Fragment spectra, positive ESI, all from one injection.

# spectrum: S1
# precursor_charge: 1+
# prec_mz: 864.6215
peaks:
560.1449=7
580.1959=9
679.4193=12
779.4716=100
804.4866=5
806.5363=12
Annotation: Best ion formula, uncertain: C46H90NO11S+. This scan alone may not settle the call. Some main peaks are unassigned, so the spectrum may be mixed. Elutes at 17.5 min.

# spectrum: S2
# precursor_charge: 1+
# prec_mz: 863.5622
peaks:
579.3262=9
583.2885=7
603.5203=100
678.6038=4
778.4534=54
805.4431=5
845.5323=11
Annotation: Ion C45H84O13P+, likely [M+H]+ of C45H83O13P; structure open. This scan alone may not settle the call. Confidence 0.71. Elutes at 17.2 min.
Annotated peaks: m/z 603.5203 C35H71O7+ | m/z 583.2885 C26H48O12P+

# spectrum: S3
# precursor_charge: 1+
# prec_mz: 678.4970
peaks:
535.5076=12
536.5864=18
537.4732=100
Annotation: Best ion formula, uncertain: C36H71NO8P+. What was isolated is the M+2 isotope of that ion. Elutes at 18.1 min.

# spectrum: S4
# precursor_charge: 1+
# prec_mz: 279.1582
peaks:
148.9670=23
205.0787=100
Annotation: The ion is C16H23O4+. This scan alone may not settle the call. Some main peaks are unassigned, so the spectrum may be mixed. Elutes at 18.4 min.

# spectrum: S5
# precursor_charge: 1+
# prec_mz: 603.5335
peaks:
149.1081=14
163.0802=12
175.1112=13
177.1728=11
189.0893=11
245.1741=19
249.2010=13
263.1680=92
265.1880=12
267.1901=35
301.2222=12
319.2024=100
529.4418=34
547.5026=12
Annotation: Best ion formula, uncertain: C39H71O4+. This scan alone may not settle the call. Some main peaks are unassigned, so the spectrum may be mixed. Elutes at 17.3 min.

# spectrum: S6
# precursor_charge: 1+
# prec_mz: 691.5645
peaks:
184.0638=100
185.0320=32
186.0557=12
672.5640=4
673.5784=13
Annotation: Reads as inorganic or metal-containing ion. This scan alone may not settle the call. Confidence 0.78. Elutes at 17.2 min.

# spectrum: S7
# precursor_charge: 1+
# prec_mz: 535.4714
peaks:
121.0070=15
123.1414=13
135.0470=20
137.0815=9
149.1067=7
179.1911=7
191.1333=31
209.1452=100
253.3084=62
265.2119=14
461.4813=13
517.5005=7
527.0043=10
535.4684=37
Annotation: The ion is C34H63O4+. This scan alone may not settle the call. Some main peaks are unassigned, so the spectrum may be mixed. Elutes at 18.1 min.

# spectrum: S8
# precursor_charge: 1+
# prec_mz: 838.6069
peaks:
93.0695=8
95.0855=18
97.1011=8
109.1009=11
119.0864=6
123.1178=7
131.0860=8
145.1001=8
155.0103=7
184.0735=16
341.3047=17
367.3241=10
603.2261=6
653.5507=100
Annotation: Small ions: 131.0860 C10H11+, 109.1009 C8H13+, 97.1011 C7H13+, 95.0855 C7H11+, 93.0695 C7H9+. Elutes at 17.4 min.

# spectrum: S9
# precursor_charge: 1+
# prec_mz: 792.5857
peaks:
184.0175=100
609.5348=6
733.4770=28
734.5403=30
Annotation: Best ion formula, uncertain: C46H83NO7P+. This scan alone may not settle the call. Elutes at 18.6 min.

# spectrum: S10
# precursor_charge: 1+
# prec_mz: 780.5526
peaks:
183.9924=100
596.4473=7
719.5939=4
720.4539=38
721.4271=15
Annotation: Best ion formula, uncertain: C44H79NO8P+. Confidence 0.85. Elutes at 17.3 min.
Annotated peaks: m/z 183.9924 C7H5O4P+•

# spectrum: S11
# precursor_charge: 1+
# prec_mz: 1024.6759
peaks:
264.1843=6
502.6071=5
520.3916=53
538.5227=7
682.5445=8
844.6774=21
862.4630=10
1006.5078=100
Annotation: Best ion formula, uncertain: C52H98NO18+. Some main peaks are unassigned, so the spectrum may be mixed. Elutes at 17.8 min.

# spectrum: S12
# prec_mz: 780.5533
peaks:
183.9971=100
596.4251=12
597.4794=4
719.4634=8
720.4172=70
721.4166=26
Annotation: Best ion formula, uncertain: C44H79NO8P+. This scan alone may not settle the call. Some main peaks are unassigned, so the spectrum may be mixed. Elutes at 17.7 min.

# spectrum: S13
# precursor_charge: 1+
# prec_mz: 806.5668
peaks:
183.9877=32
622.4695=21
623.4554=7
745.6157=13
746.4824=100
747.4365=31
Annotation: Best ion formula, uncertain: C46H81NO8P+. This scan alone may not settle the call. Elutes at 17.7 min.

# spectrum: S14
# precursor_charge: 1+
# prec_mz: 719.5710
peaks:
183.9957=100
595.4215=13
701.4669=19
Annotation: Best ion formula, uncertain: C39H80N2O7P+. This scan alone may not settle the call. Elutes at 17.5 min.

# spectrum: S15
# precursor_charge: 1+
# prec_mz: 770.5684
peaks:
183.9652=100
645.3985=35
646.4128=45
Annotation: Best ion formula, uncertain: C43H81NO8P+. Elutes at 18.2 min.
Annotated peaks: m/z 183.9652 C2H3NO7P+

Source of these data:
Organism or sample type: Homo sapiens
Acquired on: LTQ Velos ETD
Method: LC-MS/MS lipidomics positive mode
Material: blood plasma
Clinical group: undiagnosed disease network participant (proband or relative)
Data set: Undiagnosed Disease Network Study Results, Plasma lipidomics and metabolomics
